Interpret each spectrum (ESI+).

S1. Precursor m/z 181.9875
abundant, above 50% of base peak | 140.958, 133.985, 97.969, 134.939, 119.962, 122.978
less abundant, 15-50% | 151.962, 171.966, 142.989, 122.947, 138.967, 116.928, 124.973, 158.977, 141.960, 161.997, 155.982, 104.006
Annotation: Likely inorganic or metal-containing ion. Estimated probability 0.65. tR 6.7 min.

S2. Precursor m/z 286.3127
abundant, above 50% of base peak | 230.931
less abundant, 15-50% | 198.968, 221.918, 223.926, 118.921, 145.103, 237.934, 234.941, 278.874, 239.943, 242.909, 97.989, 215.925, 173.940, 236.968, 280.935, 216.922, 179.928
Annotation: Tentative composition C18H40NO+. Much of the strong signal is not assigned to this ion. tR 6.8 min.

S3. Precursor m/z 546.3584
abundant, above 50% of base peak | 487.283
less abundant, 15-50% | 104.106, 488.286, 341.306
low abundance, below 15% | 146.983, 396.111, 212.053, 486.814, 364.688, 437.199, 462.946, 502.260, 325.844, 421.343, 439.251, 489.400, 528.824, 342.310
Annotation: Probably LPC 18:0, C26H54NO7P, as [M+Na]+. This scan alone may not settle the call. Estimated probability 0.71. tR 6.9 min.
Peaks:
- 487.283 C23H45NaO7P+ loss of C3H9N
- 341.306 C21H41O3+
- 146.983 C2H5NaO4P+

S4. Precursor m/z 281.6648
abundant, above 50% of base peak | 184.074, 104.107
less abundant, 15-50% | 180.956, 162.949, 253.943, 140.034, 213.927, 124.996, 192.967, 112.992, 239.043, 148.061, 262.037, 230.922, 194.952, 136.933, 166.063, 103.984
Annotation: Unknown. tR 6.9 min.

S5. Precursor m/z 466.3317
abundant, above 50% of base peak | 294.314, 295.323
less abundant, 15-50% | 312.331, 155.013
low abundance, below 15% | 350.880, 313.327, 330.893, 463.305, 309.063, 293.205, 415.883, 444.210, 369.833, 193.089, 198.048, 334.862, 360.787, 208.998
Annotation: The ion is C23H49NO6P+. tR 6.9 min.

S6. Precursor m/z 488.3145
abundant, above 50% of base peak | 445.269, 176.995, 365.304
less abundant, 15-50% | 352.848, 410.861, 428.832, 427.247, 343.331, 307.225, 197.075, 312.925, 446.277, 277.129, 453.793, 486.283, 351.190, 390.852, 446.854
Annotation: Tentative composition C23H48NNaO6P+. This scan alone may not settle the call. Much of the strong signal is not assigned to this ion. tR 7.0 min.

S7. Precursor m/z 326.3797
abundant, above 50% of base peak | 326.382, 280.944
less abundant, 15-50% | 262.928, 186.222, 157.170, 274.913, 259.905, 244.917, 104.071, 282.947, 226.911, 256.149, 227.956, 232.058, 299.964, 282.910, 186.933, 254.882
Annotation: The ion is C22H48N+. This scan alone may not settle the call. Much of the strong signal is not assigned to this ion. tR 7.0 min.

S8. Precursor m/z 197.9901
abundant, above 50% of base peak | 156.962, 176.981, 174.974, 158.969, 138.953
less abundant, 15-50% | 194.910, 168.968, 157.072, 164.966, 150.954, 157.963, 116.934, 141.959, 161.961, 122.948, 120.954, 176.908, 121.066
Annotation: Likely inorganic or metal-containing ion. Estimated probability 0.65. tR 7.1 min.

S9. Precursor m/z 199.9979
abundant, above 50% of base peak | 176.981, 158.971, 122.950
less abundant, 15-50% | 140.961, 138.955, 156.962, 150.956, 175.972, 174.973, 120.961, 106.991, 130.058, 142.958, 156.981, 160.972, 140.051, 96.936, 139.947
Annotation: Likely inorganic or metal-containing ion. Estimated probability 0.65. tR 7.2 min.

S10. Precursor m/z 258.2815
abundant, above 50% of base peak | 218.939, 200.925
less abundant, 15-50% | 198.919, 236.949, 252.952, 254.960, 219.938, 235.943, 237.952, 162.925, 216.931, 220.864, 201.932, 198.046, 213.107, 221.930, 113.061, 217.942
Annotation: Tentative composition C16H36NO+. Much of the strong signal is not assigned to this ion. tR 7.2 min.

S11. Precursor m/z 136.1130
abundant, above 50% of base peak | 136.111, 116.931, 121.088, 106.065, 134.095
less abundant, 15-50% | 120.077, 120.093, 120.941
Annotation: The ion is C9H14N+. This scan alone may not settle the call. tR 7.2 min.

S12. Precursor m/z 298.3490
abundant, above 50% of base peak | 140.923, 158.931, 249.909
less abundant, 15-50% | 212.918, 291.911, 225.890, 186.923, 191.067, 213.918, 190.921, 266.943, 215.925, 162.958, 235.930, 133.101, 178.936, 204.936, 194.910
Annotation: Tentative composition C20H44N+. Much of the strong signal is not assigned to this ion. tR 7.2 min.

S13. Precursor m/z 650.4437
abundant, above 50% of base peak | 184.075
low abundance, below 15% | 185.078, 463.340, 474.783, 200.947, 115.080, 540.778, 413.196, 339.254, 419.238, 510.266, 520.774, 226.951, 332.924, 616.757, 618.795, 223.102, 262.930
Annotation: Probably PC 25:1;O, C33H64NO9P, as [M+H]+. Estimated probability 0.74. tR 7.3 min.
Peaks:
- 413.196 C17H34O9P+
- 339.254 C20H35O4+
- 184.075 C5H15NO4P+

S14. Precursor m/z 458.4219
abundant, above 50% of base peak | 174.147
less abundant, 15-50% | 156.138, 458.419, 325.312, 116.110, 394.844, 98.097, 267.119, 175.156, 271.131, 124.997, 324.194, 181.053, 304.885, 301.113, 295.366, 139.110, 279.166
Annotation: Tentative composition C27H56NO4+. This scan alone may not settle the call. Much of the strong signal is not assigned to this ion. tR 7.4 min.

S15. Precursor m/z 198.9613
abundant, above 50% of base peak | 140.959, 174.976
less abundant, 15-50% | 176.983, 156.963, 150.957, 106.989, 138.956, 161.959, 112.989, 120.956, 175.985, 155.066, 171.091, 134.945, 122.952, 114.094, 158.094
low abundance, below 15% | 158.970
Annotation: Likely inorganic or metal-containing ion. Estimated probability 0.80. tR 7.4 min.

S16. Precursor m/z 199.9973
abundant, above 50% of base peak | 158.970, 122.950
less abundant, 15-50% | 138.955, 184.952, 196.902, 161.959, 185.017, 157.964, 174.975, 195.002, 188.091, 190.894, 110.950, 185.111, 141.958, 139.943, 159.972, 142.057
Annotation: Likely inorganic or metal-containing ion. Estimated probability 0.65. tR 7.6 min.

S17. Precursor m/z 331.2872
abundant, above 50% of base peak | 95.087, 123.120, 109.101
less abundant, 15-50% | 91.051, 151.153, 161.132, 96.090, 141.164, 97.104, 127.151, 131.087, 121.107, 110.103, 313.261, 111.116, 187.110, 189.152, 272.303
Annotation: Tentative composition C19H39O4+. Much of the strong signal is not assigned to this ion. tR 7.7 min.

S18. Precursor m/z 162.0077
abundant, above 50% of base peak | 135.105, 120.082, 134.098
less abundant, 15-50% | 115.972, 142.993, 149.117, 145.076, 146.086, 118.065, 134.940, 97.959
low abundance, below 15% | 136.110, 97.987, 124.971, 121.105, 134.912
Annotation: No confident match or formula. tR 7.8 min.

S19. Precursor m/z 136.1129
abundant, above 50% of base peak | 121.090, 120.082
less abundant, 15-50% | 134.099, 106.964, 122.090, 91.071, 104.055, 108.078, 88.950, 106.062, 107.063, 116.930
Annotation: The ion is C9H14N+. This scan alone may not settle the call. Much of the strong signal is not assigned to this ion. tR 7.8 min.

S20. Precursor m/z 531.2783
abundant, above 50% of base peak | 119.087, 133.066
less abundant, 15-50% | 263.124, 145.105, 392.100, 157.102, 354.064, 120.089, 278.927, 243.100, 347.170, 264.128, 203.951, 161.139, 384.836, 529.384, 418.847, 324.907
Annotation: No confident match or formula. tR 7.9 min.

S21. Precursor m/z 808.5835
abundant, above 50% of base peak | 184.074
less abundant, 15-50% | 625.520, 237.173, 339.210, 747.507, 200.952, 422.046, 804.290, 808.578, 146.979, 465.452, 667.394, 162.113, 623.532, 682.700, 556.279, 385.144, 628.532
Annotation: Tentative composition C44H84NNaO8P+. This ion alone may not settle the call. tR 8.0 min.

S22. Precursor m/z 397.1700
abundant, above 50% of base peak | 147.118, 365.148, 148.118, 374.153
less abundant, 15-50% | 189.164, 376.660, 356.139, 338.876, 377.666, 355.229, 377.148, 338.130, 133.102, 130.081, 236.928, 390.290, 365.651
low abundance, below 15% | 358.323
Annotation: Unassigned. tR 8.0 min.

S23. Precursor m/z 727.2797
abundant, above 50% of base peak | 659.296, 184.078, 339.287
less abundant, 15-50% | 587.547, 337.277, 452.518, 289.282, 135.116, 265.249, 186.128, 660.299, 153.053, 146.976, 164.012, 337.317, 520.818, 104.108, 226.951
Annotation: No confident match or formula. tR 8.1 min.

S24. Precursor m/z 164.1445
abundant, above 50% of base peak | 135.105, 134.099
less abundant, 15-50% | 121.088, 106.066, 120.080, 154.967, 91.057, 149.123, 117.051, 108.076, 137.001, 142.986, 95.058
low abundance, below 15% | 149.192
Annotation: Ion C11H18N+, likely [M+H]+ of C11H17N; structure open. Much of the strong signal is not assigned to this ion. tR 8.1 min.

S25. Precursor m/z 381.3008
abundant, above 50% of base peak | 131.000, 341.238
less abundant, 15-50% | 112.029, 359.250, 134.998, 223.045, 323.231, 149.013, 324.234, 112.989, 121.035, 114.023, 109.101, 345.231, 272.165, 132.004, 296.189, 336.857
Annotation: The ion is C21H42NaO4+. This ion alone may not settle the call. Much of the strong signal is not assigned to this ion. tR 8.3 min.

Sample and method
Organism: Homo sapiens
Acquired on: maXis
Preparation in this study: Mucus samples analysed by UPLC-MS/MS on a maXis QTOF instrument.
Sample metadata: material: sinus mucus
Dataset: CF sinusitis samples
Repository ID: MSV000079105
